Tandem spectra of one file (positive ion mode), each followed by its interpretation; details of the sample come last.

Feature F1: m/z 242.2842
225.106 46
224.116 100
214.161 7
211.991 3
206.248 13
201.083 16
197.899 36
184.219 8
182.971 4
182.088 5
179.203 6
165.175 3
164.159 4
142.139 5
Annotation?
Composition C16H36N+; not identified further. Much of the strong signal is not assigned to this ion. RT 999 s.

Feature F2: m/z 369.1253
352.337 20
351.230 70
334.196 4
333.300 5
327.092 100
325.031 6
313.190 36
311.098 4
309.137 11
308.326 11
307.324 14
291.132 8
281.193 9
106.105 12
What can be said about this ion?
Composition C21H22O4P+; not identified further. This scan alone may not settle the call. RT 923 s.

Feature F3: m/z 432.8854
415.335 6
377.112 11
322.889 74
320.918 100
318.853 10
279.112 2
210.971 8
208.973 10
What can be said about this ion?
Likely inorganic or metal-containing ion. This scan alone may not settle the call. RT 950 s.

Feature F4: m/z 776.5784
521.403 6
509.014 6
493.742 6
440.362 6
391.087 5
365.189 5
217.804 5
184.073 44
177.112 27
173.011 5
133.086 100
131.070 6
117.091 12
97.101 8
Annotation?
By mass alone: 133.086 C6H13O3+, 131.070 C6H11O3+, 97.101 C7H13+. No formula scored well. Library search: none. RT 934 s.

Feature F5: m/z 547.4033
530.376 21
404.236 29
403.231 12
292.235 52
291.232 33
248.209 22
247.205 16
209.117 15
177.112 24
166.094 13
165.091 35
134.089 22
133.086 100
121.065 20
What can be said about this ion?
Losses from the precursor: NH3 to 530.376. By mass alone: 133.086 C6H13O3+, 121.065 C8H9O+. No formula scored well. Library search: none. RT 907 s.

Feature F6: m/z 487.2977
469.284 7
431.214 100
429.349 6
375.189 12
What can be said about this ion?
Composition C29H44O4P+; not identified further. This scan alone may not settle the call. Much of the strong signal is not assigned to this ion. RT 979 s.

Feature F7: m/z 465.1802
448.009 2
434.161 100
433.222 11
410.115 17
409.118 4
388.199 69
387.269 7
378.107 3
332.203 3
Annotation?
Ranked ion formulas (unconfirmed): C21H29N4O6S+, score 0.13. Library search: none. RT 885 s.

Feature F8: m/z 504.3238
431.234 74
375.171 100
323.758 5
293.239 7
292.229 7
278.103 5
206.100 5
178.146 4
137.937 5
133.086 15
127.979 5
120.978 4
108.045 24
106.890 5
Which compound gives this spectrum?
Best ion formula, uncertain: C29H47NO4P+. RT 932 s.
Peak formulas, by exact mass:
  431.234: C25H36O4P+ (loss of C4H11N)
  375.171: C21H28O4P+

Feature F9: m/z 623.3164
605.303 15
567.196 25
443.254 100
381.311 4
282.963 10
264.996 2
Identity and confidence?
Probably LPI 18:0, C27H53O12P, as [M+Na]+. This scan alone may not settle the call. RT 945 s.
Peak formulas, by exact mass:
  443.254: C21H41NaO6P+

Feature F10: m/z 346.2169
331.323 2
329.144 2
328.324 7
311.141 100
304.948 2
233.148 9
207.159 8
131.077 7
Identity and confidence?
Best ion formula, uncertain: C24H28NO+. This scan alone may not settle the call. Much of the strong signal is not assigned to this ion. RT 922 s.

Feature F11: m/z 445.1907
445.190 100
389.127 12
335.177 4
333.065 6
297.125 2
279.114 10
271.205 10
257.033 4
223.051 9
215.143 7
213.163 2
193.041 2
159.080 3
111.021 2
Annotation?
Losses from the precursor: C4H8 to 389.127. Ranked ion formulas (unconfirmed): C21H35O6P2+, score 0.21. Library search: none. RT 982 s.

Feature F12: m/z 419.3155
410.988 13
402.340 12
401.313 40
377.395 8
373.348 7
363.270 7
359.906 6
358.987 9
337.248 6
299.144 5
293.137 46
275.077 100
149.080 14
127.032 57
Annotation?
Composition C26H43O4+; not identified further. This scan alone may not settle the call. Much of the strong signal is not assigned to this ion. RT 946 s.

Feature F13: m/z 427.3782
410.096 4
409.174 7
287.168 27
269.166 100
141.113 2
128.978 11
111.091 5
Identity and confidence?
Composition C26H51O4+; not identified further. This scan alone may not settle the call. Much of the strong signal is not assigned to this ion. RT 937 s.

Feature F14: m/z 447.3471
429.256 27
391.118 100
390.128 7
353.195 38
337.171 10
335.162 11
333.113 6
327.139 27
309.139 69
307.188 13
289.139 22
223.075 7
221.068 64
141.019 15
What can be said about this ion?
Best ion formula, uncertain: C28H47O4+. Much of the strong signal is not assigned to this ion. RT 985 s.

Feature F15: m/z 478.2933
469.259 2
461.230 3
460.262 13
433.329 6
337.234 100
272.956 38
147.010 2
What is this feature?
Best ion formula, uncertain: C23H45NO7P+. This scan alone may not settle the call. RT 893 s.

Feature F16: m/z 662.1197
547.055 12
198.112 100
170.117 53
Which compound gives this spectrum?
Ranked ion formulas (unconfirmed): C25H28NO20+, score 0.74. Assuming C25H28NO20+: fragments: 547.055 C20H19O18+, 198.112 C10H16NO3+, 170.117 C9H16NO2+. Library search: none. RT 916 s.

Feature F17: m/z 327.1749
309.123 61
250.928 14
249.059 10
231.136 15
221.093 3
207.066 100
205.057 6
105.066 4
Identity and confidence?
Composition C24H23O+; not identified further. This scan alone may not settle the call. Much of the strong signal is not assigned to this ion. RT 913 s.

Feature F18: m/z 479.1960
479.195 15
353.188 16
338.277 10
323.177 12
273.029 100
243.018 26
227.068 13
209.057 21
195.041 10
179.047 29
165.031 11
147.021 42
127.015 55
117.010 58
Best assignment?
Likely formula C21H36O8P2 ([M+H]+, ion C21H37O8P2+). RT 888 s.
Possible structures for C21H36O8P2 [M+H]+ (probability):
  COP(=O)(OC)OCC1(CO)COP(Oc2ccc(C(C)(C)C)cc2C(C)(C)C)OC1 (in silico) 0.13
  none of these 0.87
Peak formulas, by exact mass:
  479.195: C21H37O8P2+ (precursor)
  353.188: C19H30O4P+
  323.177: C18H28O3P+
  273.029: C7H15O7P2+
  243.018: C6H13O6P2+
  209.057: C7H14O5P+
  195.041: C6H12O5P+
  179.047: C6H12O4P+
  165.031: C5H10O4P+
  147.021: C5H8O3P+
  127.015: C2H8O4P+

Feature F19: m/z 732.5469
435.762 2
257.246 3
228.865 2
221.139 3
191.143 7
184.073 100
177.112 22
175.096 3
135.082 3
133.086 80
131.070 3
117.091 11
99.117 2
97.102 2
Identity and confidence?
By mass alone: 133.086 C6H13O3+, 117.091 C6H13O2+. No formula scored well. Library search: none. RT 952 s.

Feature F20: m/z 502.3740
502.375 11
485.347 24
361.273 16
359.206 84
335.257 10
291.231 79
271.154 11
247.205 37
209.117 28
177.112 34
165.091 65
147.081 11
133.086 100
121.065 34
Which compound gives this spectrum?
Tentatively CCCCCCCCCc1ccc(OCCOCCOCCOCCOCCOCCO)cc1 or a related isomer (C27H48O7, [M+NH4]+). Likely class: Benzene and substituted derivatives. RT 927 s.
Possible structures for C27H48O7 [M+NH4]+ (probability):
  CCCCCCCCCc1ccc(OCCOCCOCCOCCOCCOCCO)cc1 0.27
  CCCCCCC(C)(C)c1ccc(OCCOCCOCCOCCOCCOCCO)cc1 0.27
  CCC(C)CCC(CC)c1ccc(OCCOCCOCCOCCOCCOCCO)cc1 0.04
  none of these 0.42
Peak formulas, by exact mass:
  502.375: C27H52NO7+ (precursor)
  485.347: C27H49O7+ (loss of NH3)
  359.206: C18H31O7+
  271.154: C14H23O5+
  247.205: C17H27O+
  209.117: C12H17O3+
  165.091: C10H13O2+
  147.081: C10H11O+
  121.065: C8H9O+

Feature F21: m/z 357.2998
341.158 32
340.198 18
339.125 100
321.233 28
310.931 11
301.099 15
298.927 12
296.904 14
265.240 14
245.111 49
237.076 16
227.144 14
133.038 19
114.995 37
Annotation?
Best ion formula, uncertain: C21H41O4+. This scan alone may not settle the call. RT 899 s.

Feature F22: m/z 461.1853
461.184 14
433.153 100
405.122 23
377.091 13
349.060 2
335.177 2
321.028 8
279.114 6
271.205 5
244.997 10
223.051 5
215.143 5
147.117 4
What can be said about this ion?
Best ion formula, uncertain: C21H35O7P2+. This ion alone may not settle the call. RT 993 s.
Peak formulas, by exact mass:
  461.184: C21H35O7P2+ (precursor)
  433.153: C19H31O7P2+ (loss of C2H4)
  405.122: C17H27O7P2+ (loss of C4H8)
  377.091: C15H23O7P2+ (loss of C6H12)
  321.028: C11H15O7P2+
  279.114: C15H20O3P+
  271.205: C19H27O+
  244.997: C5H11O7P2+
  223.051: C11H12O3P+
  215.143: C15H19O+
  147.117: C11H15+

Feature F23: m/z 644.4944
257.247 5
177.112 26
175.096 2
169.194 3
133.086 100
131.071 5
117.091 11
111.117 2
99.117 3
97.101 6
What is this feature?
Tentatively CCCCCCCCCCCCOCCOCCOCCOCCOCCOCCOCCOCCOCCOCCO or a related isomer (C32H66O11, [M+NH4]+). Likely class: Organooxygen compounds. RT 983 s.
Possible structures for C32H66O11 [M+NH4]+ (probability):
  CCCCCCCCCCCCOCCOCCOCCOCCOCCOCCOCCOCCOCCOCCO 0.70
  none of these 0.30
Peak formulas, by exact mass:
  257.247: C16H33O2+
  177.112: C8H17O4+
  133.086: C6H13O3+
  131.071: C6H11O3+
  117.091: C6H13O2+
  97.101: C7H13+

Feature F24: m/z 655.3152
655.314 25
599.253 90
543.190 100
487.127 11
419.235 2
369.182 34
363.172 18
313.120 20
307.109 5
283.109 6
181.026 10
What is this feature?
Losses from the precursor: C4H8 to 599.253. Ranked ion formulas (unconfirmed): C40H44N2NaO5+, score 0.40. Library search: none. RT 903 s.

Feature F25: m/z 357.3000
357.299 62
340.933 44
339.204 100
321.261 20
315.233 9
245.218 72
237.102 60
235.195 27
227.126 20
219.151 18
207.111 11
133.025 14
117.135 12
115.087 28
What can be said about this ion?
Best ion formula, uncertain: C21H41O4+. This scan alone may not settle the call. Much of the strong signal is not assigned to this ion. RT 963 s.

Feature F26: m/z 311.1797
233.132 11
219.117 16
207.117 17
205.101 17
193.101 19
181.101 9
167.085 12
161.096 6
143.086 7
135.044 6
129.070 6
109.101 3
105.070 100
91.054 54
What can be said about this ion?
Losses from the precursor: C6H6 to 233.132. Ranked ion formulas (unconfirmed): C24H23+, score 0.76; C16H27N2O2S+, score 0.13. Assuming C24H23+: peaks explained: 233.132 C18H17+, 219.117 C17H15+, 207.117 C16H15+, 205.101 C16H13+, 193.101 C15H13+, 181.101 C14H13+, 167.085 C13H11+, 143.086 C11H11+, 129.070 C10H9+, 105.070 C8H9+, 91.054 C7H7+. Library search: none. RT 961 s.

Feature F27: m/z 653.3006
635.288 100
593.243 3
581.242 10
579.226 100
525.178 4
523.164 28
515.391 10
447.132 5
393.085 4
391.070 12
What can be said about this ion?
Losses from the precursor: H2O to 635.288. Ranked ion formulas (unconfirmed): C40H42N2NaO5+, score 0.67. The first would be C40H42N2O5 as [M+Na]+. Assuming C40H42N2NaO5+: fragment formulas: 635.288 C40H40N2NaO4+, 579.226 C36H32N2NaO4+, 525.178 C32H26N2NaO4+, 523.164 C32H24N2NaO4+. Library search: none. RT 947 s.

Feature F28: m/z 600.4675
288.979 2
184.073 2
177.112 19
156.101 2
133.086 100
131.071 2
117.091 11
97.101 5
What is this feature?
Likely Polidocanol, CCCCCCCCCCCCOCCOCCOCCOCCOCCOCCOCCOCCOCCO or a close isomer (C30H62O10, [M+NH4]+). Likely class: Organooxygen compounds. RT 994 s.
Possible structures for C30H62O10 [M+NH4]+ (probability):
  Polidocanol, CCCCCCCCCCCCOCCOCCOCCOCCOCCOCCOCCOCCOCCO 0.89
  none of these 0.11
Peak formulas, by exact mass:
  177.112: C8H17O4+
  133.086: C6H13O3+
  117.091: C6H13O2+
  97.101: C7H13+

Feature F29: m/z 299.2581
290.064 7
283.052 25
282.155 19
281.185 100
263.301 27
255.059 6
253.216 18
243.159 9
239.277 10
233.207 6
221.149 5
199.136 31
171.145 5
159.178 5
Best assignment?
Best ion formula, uncertain: C18H35O3+. Much of the strong signal is not assigned to this ion. RT 904 s.

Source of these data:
Species: Homo sapiens
Mass spectrometer: LTQ Orbitrap Velos
This injection: extract: MPLEx chloroform/methanol, organic phase (lipids); time: 48 h; material: cultured lung cells, lipid extract; strain: Calu-3; treatment: mock infection; method: lipidomics LC-MS/MS, positive mode, C18 column, LTQ Orbitrap Velos
Dataset: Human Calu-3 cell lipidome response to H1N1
